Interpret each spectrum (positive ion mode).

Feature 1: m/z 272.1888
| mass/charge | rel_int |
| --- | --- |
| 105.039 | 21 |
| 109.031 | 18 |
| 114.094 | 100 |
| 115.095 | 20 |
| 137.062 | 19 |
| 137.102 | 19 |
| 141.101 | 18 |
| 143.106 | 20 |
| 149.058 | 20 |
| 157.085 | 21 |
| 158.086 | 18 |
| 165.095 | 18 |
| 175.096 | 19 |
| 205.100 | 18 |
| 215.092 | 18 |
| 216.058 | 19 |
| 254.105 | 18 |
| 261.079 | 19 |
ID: Candidate ion formulas, none certain: C14H26NO4+ (30% of fragment height). By mass alone: 114.094 C6H12NO+. tR 1.2 min.

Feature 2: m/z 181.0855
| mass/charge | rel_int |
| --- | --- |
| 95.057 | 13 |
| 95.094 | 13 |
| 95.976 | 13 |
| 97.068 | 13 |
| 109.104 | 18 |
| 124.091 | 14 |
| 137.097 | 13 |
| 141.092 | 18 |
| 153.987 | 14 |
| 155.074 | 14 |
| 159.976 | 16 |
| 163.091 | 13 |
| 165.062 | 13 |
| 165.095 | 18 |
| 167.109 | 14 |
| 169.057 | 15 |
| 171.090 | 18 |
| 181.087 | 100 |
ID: The ion is C8H14NaO3+. Another ion of the same compound would help confirm this. Much of the strong signal is not assigned to this ion. tR 1.3 min.

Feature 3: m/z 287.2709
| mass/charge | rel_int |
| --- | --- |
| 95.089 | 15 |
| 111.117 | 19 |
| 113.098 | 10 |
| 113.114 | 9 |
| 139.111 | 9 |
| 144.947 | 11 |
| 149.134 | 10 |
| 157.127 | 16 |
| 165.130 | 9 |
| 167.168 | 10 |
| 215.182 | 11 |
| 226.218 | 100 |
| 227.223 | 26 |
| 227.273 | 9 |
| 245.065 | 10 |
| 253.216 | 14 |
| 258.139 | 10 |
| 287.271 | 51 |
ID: Candidate ion formulas, none certain: C16H35N2O2+ (36% of fragment height). By mass alone: 111.117 C8H15+. tR 4.4 min.

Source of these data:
Organism: Homo sapiens
Mass spectrometer: maXis
Study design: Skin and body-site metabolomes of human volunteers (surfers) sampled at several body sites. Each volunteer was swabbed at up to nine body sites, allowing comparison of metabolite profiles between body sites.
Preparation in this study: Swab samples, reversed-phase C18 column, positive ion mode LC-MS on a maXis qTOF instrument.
Method: C18 column, positive mode, maXis
Material: skin swab, hand
Title: Surferbiome Morocco
